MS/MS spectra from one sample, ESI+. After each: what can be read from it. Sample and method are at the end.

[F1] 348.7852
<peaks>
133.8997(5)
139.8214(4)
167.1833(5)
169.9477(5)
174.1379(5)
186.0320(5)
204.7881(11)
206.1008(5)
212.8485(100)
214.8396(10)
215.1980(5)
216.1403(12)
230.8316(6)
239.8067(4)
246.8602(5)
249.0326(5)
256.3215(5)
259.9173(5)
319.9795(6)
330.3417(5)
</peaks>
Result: Likely inorganic or metal-containing ion. (p = 0.65). Elutes at 113 s.

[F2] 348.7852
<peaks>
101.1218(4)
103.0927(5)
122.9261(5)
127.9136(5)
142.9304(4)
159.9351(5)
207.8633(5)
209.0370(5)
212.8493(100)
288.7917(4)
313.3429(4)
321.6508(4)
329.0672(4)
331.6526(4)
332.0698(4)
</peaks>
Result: Likely inorganic or metal-containing ion. (p = 0.65). Elutes at 119 s.

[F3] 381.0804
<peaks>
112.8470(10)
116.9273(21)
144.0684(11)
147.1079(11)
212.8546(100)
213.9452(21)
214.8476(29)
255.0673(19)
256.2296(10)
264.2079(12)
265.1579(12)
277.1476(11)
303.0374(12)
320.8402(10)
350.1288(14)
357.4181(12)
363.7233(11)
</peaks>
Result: Likely inorganic or metal-containing ion. A better scan would help confirm this. (p = 0.67). Elutes at 122 s.

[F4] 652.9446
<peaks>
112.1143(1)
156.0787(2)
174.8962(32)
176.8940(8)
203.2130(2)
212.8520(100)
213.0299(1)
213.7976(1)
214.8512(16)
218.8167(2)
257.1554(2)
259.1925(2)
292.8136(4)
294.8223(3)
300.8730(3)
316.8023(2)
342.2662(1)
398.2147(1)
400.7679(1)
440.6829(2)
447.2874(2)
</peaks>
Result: Likely inorganic or metal-containing ion. (p = 0.80). Elutes at 147 s.

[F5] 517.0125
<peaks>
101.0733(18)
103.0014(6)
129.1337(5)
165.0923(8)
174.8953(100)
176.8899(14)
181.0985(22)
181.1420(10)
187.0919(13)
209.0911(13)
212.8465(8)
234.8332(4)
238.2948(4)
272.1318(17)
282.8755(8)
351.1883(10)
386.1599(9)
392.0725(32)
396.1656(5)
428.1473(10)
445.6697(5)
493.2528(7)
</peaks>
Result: Likely inorganic or metal-containing ion. A better scan would help confirm this. (p = 0.68). Elutes at 152 s.

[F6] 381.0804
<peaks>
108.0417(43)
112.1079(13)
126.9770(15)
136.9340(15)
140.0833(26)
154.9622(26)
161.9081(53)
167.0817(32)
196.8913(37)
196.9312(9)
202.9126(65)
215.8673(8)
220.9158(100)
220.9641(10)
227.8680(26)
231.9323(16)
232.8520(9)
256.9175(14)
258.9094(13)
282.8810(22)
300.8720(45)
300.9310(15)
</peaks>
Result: Likely inorganic or metal-containing ion. (p = 0.65). Elutes at 170 s.

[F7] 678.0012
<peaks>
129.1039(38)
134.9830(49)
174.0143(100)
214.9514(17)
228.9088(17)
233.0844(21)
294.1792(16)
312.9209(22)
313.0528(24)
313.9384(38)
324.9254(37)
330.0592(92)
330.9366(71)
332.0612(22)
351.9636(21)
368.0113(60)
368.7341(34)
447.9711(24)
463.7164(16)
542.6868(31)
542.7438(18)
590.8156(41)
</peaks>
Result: Likely inorganic or metal-containing ion. (p = 0.65). Elutes at 207 s.

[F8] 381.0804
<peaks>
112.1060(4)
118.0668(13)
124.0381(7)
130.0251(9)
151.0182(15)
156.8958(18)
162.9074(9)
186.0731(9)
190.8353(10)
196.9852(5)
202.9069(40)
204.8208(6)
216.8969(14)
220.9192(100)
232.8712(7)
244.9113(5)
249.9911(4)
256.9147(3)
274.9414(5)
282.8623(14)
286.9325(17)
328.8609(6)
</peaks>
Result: Likely inorganic or metal-containing ion. (p = 0.65). Elutes at 219 s.

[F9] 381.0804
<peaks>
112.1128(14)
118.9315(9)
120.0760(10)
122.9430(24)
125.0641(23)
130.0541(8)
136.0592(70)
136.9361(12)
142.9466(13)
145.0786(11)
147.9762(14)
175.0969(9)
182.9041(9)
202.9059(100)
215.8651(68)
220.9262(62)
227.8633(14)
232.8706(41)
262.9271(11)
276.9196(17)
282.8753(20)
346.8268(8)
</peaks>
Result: Likely inorganic or metal-containing ion. (p = 0.65). Elutes at 237 s.

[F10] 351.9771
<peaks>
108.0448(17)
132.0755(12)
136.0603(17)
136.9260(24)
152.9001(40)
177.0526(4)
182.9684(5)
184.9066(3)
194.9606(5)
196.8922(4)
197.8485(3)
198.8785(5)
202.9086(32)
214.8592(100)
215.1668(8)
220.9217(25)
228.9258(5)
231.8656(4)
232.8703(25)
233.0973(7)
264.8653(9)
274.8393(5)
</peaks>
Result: Likely inorganic or metal-containing ion. (p = 0.65). Elutes at 252 s.

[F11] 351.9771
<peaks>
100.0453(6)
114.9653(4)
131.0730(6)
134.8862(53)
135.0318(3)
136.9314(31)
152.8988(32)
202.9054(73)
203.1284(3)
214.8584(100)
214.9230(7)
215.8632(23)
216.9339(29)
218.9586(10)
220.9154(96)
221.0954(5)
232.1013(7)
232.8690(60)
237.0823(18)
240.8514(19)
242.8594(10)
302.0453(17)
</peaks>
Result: Likely inorganic or metal-containing ion. (p = 0.65). Elutes at 264 s.

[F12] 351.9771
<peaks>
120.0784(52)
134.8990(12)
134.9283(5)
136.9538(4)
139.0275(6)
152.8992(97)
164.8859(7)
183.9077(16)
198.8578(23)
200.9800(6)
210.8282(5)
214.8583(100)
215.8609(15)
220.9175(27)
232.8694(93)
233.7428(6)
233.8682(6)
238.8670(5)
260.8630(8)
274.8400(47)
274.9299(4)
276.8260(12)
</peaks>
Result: Likely inorganic or metal-containing ion. (p = 0.65). Elutes at 322 s.

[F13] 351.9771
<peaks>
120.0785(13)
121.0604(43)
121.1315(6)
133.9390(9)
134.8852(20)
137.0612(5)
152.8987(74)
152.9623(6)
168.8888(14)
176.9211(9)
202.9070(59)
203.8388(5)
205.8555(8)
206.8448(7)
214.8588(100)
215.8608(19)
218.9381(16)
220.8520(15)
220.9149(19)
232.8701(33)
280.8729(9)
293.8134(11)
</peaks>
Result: Likely inorganic or metal-containing ion. (p = 0.65). Elutes at 324 s.

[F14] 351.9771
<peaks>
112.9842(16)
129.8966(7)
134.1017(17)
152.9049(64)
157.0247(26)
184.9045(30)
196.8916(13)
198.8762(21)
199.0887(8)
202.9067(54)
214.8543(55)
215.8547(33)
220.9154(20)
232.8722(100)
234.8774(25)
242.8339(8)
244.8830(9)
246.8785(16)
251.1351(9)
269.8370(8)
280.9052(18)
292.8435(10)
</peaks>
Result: Likely inorganic or metal-containing ion. (p = 0.65). Elutes at 352 s.

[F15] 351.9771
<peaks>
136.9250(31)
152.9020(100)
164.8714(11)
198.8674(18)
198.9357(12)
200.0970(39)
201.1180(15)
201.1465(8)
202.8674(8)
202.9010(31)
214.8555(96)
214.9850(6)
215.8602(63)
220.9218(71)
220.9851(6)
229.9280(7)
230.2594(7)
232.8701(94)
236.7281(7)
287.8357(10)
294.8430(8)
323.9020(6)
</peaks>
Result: Likely inorganic or metal-containing ion. (p = 0.65). Elutes at 355 s.

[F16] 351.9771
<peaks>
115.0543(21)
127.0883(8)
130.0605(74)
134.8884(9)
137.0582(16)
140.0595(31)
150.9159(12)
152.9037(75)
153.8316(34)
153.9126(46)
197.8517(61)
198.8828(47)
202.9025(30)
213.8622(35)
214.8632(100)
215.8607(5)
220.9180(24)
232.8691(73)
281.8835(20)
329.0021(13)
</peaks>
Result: Likely inorganic or metal-containing ion. (p = 0.65). Elutes at 385 s.

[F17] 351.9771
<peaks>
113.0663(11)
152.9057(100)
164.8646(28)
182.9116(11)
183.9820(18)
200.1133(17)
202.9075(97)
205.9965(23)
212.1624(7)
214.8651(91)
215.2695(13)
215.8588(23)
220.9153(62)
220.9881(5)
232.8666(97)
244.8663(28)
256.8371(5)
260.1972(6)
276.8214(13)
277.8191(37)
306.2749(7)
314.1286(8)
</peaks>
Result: Likely inorganic or metal-containing ion. (p = 0.65). Elutes at 415 s.

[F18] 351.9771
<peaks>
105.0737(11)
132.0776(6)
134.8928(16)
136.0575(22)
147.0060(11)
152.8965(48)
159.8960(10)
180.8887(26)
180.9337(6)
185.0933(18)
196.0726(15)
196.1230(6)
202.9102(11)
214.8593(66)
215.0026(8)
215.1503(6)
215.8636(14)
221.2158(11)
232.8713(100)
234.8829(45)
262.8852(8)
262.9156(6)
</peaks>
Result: Likely inorganic or metal-containing ion. (p = 0.65). Elutes at 446 s.

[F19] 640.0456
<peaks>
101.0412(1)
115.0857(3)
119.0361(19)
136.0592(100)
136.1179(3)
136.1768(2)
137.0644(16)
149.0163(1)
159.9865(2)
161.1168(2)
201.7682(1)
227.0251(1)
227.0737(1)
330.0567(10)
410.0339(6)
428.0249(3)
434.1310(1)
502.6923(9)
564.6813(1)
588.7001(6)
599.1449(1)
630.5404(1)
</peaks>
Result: [M+H]+ of C15H24N5O17P3; a weak lead is Nc1ncnc2c1ncn2C1OC(COP(=O)(O)OP(=O)(O)OCC(O)C(O)C(O)C=O)C(O)C1OP(=O)(O)O or something close to it. Likely class: Purine nucleotides. A better scan would help confirm this. (p = 0.52). Elutes at 512 s.
Annotated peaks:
- 119.0361 C5H3N4+
Chance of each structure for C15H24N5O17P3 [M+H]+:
- 0.12 Nc1ncnc2c1ncn2C1OC(COP(=O)(O)OP(=O)(O)OCC(O)C(O)C(O)C=O)C(O)C1OP(=O)(O)O
- 0.04 Nc1ncnc2c1ncn2C1OC(COP(=O)(O)OP(=O)(O)OCC2OC(O)C(O)C2O)C(O)C1OP(=O)(O)O
- 0.03 ADP-ribose 2'-phosphate, Nc1ncnc2c1ncn2C1OC(COP(=O)(O)OP(=O)(O)OC2OC(CO)C(O)C2O)C(O)C1OP(=O)(O)O
- 0.81 something else

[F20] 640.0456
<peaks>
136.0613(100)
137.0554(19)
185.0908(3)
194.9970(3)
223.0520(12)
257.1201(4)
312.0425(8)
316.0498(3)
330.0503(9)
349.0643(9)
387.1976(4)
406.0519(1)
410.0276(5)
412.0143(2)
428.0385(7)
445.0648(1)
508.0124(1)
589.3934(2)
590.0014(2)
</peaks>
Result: Ion C15H25N5O17P3+, likely [M+H]+ of C15H24N5O17P3; structure open. Likely class: Purine nucleotides. (p = 0.88). Elutes at 585 s.
Annotated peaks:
- 137.0554 C3H9N2O4+
- 330.0503 C11H13N3O7P+
- 349.0643 C10H13N4O10+
- 410.0276 C10H14N5O9P2+
- 428.0385 C10H16N5O10P2+
Chance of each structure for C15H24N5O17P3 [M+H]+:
- 0.30 Nc1ncnc2c1ncn2C1OC(COP(=O)(O)OP(=O)(O)OCC(O)C(O)C(O)C=O)C(O)C1OP(=O)(O)O
- 0.09 ADP-ribose 2'-phosphate, Nc1ncnc2c1ncn2C1OC(COP(=O)(O)OP(=O)(O)OC2OC(CO)C(O)C2O)C(O)C1OP(=O)(O)O
- 0.09 Nc1ncnc2c1ncn2C1OC(COP(=O)(O)OP(=O)(O)OCC2OC(O)C(O)C2O)C(O)C1OP(=O)(O)O
- 0.52 something else

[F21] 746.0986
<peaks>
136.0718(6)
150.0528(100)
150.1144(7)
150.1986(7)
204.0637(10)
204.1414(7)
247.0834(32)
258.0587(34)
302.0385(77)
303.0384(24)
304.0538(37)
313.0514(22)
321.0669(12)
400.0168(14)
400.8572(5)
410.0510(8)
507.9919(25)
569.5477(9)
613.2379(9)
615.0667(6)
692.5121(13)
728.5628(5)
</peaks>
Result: Tentative composition C21H31N7O17P3+. (p = 0.66). Elutes at 645 s.
Annotated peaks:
- 136.0718 C3H10N3O3+

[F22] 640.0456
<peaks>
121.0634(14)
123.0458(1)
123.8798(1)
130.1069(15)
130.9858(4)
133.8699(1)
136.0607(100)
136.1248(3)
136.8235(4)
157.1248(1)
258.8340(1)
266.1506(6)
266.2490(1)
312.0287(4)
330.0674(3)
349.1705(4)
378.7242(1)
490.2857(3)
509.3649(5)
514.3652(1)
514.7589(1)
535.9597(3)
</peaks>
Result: [M+H]+ of C15H24N5O17P3; a weak lead is Nc1ncnc2c1ncn2C1OC(COP(=O)(O)OP(=O)(O)OCC(O)C(O)C(O)C=O)C(O)C1OP(=O)(O)O or something close to it. Likely class: Purine nucleotides. A better scan would help confirm this. (p = 0.51). Elutes at 715 s.
Annotated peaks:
- 136.0607 C4H10NO4+
- 266.1506 C13H20N3O3+
Chance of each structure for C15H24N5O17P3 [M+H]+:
- 0.11 Nc1ncnc2c1ncn2C1OC(COP(=O)(O)OP(=O)(O)OCC(O)C(O)C(O)C=O)C(O)C1OP(=O)(O)O
- 0.04 Nc1ncnc2c1ncn2C1OC(COP(=O)(O)OP(=O)(O)OCC2OC(O)C(O)C2O)C(O)C1OP(=O)(O)O
- 0.03 ADP-ribose 2'-phosphate, Nc1ncnc2c1ncn2C1OC(COP(=O)(O)OP(=O)(O)OC2OC(CO)C(O)C2O)C(O)C1OP(=O)(O)O
- 0.82 something else

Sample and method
MS platform: 6530 QTOF
Run type: blank
Project: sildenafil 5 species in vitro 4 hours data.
Keywords: sildeanfil, meatoblism, 5 speicis
Accession: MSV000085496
